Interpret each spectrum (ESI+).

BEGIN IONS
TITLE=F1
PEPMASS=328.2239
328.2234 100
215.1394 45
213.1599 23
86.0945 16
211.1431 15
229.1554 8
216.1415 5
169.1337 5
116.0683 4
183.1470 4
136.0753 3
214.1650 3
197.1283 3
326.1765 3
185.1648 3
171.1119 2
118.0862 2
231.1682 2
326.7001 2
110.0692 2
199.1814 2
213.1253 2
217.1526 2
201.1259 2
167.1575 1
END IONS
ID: Tentatively Ile-Pro-Val, CCC(C)C(N)C(=O)N1CCCC1C(=O)NC(C(=O)O)C(C)C or a related isomer (C16H29N3O4, [M+H]+). Estimated probability 0.51. RT = 2.5 min.
Possible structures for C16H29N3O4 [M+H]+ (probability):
- Ile-Pro-Val, CCC(C)C(N)C(=O)N1CCCC1C(=O)NC(C(=O)O)C(C)C 14%
- Leu-Pro-Val, CC(C)CC(N)C(=O)N1CCCC1C(=O)NC(C(=O)O)C(C)C 6%
- Leu-Val-Pro, CC(C)CC(N)C(=O)NC(C(=O)N1CCCC1C(=O)O)C(C)C 3%
- none of these 77%
Assigned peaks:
- m/z 118.0862 C5H12NO2+
- m/z 136.0753 C8H10NO+
- m/z 169.1337 C9H17N2O+
- m/z 171.1119 C8H15N2O2+
- m/z 185.1648 C10H21N2O+
- m/z 197.1283 C10H17N2O2+
- m/z 211.1431 C11H19N2O2+
- m/z 213.1599 C11H21N2O2+
- m/z 215.1394 C10H19N2O3+
- m/z 328.2234 precursor

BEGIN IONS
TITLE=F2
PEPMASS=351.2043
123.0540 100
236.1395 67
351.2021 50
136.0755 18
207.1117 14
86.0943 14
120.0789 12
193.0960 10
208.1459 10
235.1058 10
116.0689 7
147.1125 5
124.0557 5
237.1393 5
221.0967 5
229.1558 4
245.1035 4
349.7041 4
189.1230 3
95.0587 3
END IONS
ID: Ion formula probably C17H27N4O4+. Estimated probability 0.54. RT = 2.5 min.
Assigned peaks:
- m/z 123.0540 C6H7N2O+
- m/z 136.0755 C8H10NO+
- m/z 147.1125 C6H15N2O2+
- m/z 193.0960 C10H13N2O2+
- m/z 207.1117 C11H15N2O2+
- m/z 236.1395 C12H18N3O2+
- m/z 351.2021 precursor

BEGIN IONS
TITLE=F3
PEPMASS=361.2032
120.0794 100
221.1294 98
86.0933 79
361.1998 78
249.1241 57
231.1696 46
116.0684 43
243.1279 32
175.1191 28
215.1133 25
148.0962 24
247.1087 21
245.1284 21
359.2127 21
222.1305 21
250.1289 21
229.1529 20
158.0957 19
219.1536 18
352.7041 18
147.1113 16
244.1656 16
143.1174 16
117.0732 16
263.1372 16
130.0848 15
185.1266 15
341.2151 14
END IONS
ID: Small ions: 158.0957 C11H12N+, 148.0962 C6H14NO3+, 143.1174 C7H15N2O+. RT = 2.6 min

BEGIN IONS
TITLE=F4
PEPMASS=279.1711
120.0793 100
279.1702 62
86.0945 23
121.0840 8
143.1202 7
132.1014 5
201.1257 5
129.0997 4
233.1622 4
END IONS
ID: Ion formula C15H23N2O3+; adduct and structure open. This scan alone may not settle the call. RT = 2.6 min

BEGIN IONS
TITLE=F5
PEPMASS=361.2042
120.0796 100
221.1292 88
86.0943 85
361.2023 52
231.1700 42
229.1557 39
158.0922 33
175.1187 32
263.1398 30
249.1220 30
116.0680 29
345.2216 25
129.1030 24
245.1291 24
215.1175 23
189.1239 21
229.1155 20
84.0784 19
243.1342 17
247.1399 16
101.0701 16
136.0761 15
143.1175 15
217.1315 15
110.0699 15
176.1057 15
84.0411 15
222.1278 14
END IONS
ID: Small ions: 143.1175 C7H15N2O+, 136.0761 C8H10NO+, 120.0796 C8H10N+, 101.0701 C4H9N2O+. Often a marker: 136.0761 (tyrosine immonium), 120.0796 (phenylalanine immonium); isomers are possible. RT = 2.6 min

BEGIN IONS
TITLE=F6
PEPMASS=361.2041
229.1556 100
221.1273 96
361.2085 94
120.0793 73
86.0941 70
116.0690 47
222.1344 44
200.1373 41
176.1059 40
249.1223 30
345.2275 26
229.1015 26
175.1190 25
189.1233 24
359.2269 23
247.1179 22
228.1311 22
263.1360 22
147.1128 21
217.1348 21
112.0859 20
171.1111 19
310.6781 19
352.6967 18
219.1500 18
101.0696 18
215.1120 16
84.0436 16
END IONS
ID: Small ions: 112.0859 C5H10N3+, 84.0436 C4H6NO+. Often a marker: 84.0436 (glutamate or glutamine fragment); isomers are possible. RT = 2.6 min

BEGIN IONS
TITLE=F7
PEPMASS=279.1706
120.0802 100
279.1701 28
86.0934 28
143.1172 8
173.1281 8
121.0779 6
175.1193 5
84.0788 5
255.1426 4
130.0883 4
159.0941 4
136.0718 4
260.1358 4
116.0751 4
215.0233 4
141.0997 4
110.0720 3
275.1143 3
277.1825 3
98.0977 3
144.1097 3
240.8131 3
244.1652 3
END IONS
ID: Tentatively Phenylalanylisoleucine, CCC(C)C(NC(=O)C(N)Cc1ccccc1)C(=O)O or a related isomer (C15H22N2O3, [M+H]+). Class: Carboxylic acids and derivatives. Estimated probability 0.58. RT = 2.6 min.
Assigned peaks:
- m/z 120.0802 C8H10N+
- m/z 143.1172 C7H15N2O+
- m/z 173.1281 C8H17N2O2+
- m/z 279.1701 precursor

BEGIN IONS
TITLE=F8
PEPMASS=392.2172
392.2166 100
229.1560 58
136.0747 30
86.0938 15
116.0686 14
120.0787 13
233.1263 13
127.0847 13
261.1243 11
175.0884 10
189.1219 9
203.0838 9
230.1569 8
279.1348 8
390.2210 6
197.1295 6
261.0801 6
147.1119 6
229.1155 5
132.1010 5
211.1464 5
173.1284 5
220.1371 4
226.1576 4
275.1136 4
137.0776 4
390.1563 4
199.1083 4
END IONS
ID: Ion C20H30N3O5+, likely [M+H]+ of C20H29N3O5; structure open. Estimated probability 0.75. RT = 2.6 min.
Possible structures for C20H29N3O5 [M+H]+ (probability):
- Tyr-Pro-Ile, CCC(C)C(NC(=O)C1CCCN1C(=O)C(N)Cc1ccc(O)cc1)C(=O)O 8%
- Tyr-Pro-Leu, CC(C)CC(NC(=O)C1CCCN1C(=O)C(N)Cc1ccc(O)cc1)C(=O)O 7%
- none of these 85%
Assigned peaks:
- m/z 132.1010 C6H14NO2+
- m/z 136.0747 C8H10NO+
- m/z 147.1119 C6H15N2O2+
- m/z 173.1284 C8H17N2O2+
- m/z 189.1219 C8H17N2O3+
- m/z 226.1576 C16H20N+
- m/z 229.1560 C14H19N3+•
- m/z 261.1243 C17H15N3+•
- m/z 279.1348 C17H17N3O+•
- m/z 392.2166 precursor

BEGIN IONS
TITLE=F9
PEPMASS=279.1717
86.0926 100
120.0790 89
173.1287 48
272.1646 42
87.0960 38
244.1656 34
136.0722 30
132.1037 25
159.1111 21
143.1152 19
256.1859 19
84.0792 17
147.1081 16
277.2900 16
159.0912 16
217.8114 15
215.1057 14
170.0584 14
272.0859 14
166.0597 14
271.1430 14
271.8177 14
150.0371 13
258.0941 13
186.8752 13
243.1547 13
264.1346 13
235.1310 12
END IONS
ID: Ion formula C15H23N2O3+; adduct and structure open. This scan alone may not settle the call. Some main peaks are unassigned, so the spectrum may be mixed. RT = 2.6 min

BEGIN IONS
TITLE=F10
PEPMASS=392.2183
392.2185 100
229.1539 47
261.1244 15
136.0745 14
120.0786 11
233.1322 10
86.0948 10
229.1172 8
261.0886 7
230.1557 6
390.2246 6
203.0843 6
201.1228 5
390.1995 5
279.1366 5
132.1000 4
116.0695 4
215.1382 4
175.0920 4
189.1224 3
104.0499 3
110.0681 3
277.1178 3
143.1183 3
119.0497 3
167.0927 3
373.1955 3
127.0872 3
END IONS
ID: Tentatively Tyr-Pro-Ile, CCC(C)C(NC(=O)C1CCCN1C(=O)C(N)Cc1ccc(O)cc1)C(=O)O or a related isomer (C20H29N3O5, [M+H]+). Estimated probability 0.50. RT = 2.6 min.
Possible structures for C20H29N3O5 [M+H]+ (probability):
- Tyr-Pro-Ile, CCC(C)C(NC(=O)C1CCCN1C(=O)C(N)Cc1ccc(O)cc1)C(=O)O 8%
- Tyr-Pro-Leu, CC(C)CC(NC(=O)C1CCCN1C(=O)C(N)Cc1ccc(O)cc1)C(=O)O 7%
- none of these 85%
Assigned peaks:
- m/z 104.0499 C7H6N+
- m/z 116.0695 C5H10NO2+
- m/z 119.0497 C8H7O+
- m/z 136.0745 C8H10NO+
- m/z 143.1183 C7H15N2O+
- m/z 189.1224 C8H17N2O3+
- m/z 201.1228 C9H17N2O3+
- m/z 203.0843 C16H11+
- m/z 215.1382 C10H19N2O3+
- m/z 229.1172 C10H17N2O4+
- m/z 229.1539 C11H21N2O3+
- m/z 233.1322 C18H17+
- m/z 261.1244 C17H15N3+•
- m/z 277.1178 C14H17N2O4+
- m/z 279.1366 C19H19O2+
- m/z 392.2185 precursor

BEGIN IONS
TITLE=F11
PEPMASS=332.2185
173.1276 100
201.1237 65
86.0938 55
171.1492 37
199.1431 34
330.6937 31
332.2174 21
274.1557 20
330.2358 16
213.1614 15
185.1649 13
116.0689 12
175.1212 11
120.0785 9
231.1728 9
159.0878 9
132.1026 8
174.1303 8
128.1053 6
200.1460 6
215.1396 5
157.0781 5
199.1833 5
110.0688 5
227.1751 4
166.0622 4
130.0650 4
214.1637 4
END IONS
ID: Ion C15H30N3O5+, likely [M+H]+ of C15H29N3O5; structure open. This scan alone may not settle the call. Estimated probability 0.91. RT = 2.6 min.
Assigned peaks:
- m/z 130.0650 C9H8N+
- m/z 171.1492 C9H19N2O+
- m/z 173.1276 C8H17N2O2+
- m/z 185.1649 C10H21N2O+
- m/z 199.1431 C10H19N2O2+
- m/z 201.1237 C9H17N2O3+
- m/z 227.1751 C12H23N2O2+
- m/z 332.2174 precursor

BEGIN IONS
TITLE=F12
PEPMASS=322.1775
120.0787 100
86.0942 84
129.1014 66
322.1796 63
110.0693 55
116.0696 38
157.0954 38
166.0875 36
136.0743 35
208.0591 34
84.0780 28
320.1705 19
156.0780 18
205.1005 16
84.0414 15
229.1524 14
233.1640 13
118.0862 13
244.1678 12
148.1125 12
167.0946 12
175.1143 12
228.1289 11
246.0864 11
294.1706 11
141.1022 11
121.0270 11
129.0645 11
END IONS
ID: Small ions: 141.1022 C7H13N2O+, 118.0862 C5H12NO2+, 116.0696 C5H10NO2+. RT = 2.6 min

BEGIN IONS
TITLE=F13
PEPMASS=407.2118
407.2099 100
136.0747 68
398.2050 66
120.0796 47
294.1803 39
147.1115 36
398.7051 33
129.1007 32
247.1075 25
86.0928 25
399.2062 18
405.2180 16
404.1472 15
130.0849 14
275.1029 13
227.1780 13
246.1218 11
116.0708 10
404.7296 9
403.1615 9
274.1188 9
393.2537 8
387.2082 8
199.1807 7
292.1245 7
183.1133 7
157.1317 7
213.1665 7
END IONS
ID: Small ions: 116.0708 C5H10NO2+. RT = 2.6 min

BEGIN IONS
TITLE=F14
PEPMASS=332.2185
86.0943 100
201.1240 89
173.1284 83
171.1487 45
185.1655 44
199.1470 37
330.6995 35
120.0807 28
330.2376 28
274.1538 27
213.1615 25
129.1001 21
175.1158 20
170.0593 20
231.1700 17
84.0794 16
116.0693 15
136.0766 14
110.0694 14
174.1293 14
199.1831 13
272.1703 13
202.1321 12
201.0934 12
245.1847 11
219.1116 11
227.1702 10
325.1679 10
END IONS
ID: Ion formula C15H30N3O5+; adduct and structure open. This scan alone may not settle the call. RT = 2.6 min

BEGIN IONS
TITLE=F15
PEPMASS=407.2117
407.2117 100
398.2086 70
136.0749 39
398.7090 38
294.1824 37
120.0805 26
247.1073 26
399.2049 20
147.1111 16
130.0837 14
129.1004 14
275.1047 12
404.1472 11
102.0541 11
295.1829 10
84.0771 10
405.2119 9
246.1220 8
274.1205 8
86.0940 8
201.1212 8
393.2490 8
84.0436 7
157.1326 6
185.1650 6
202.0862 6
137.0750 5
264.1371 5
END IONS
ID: Small ions: 120.0805 C8H10N+, 102.0541 C4H8NO2+, 84.0436 C4H6NO+. Often a marker: 120.0805 (phenylalanine immonium); isomers are possible. RT = 2.7 min

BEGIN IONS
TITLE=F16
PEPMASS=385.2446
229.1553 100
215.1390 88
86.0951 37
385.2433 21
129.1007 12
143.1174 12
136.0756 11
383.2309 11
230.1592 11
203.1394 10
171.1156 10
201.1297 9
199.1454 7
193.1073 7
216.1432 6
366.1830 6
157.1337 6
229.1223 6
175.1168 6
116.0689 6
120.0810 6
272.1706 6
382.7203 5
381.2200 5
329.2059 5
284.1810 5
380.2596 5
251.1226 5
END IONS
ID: Ion formula C18H33N4O5+; adduct and structure open. This scan alone may not settle the call. RT = 2.7 min

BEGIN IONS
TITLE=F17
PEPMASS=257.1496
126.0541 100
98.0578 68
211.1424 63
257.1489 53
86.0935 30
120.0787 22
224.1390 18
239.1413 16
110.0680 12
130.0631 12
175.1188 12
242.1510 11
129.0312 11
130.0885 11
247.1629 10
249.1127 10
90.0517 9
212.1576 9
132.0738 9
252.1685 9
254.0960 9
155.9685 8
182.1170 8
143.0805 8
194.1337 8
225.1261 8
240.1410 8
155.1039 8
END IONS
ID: Ion formula C12H21N2O4+; adduct and structure open. RT = 2.7 min

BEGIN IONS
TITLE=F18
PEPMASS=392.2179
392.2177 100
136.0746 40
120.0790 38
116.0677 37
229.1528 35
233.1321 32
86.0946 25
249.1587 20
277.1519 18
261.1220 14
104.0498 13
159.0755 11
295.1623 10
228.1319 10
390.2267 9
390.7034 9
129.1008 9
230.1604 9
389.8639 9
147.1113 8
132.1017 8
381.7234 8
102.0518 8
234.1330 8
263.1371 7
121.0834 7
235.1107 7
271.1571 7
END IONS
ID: Ion formula probably C20H30N3O5+. RT = 2.7 min

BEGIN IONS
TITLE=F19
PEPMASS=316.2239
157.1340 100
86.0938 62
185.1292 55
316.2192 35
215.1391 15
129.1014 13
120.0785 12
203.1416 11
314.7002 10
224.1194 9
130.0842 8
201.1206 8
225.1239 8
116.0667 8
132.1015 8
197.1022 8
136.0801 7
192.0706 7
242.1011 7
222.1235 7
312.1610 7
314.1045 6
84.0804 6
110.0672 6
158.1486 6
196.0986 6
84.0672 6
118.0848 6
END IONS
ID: Ion C15H30N3O4+, likely [M+H]+ of C15H29N3O4; structure open. This scan alone may not settle the call. Estimated probability 0.88. RT = 2.7 min.
Assigned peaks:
- m/z 84.0804 C5H10N+
- m/z 129.1014 C6H13N2O+
- m/z 132.1015 C6H14NO2+
- m/z 157.1340 C8H17N2O+
- m/z 203.1416 C14H19O+
- m/z 215.1391 C10H19N2O3+
- m/z 316.2192 precursor

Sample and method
Source: Mus musculus
Acquired on: maXis
Study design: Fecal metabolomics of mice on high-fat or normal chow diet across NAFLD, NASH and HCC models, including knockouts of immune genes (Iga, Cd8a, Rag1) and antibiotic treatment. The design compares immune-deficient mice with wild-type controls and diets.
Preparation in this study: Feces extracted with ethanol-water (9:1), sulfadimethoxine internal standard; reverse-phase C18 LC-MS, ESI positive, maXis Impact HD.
Genotype: Iga knockout
Antibiotics: none
Strain: C57Bl/6
Time: 6 months
Treatment: high-fat diet
Extract: ethanol-water (9:1)
Method: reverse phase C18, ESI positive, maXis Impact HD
Material: feces
Health: NASH, obesity, no IgA
Study: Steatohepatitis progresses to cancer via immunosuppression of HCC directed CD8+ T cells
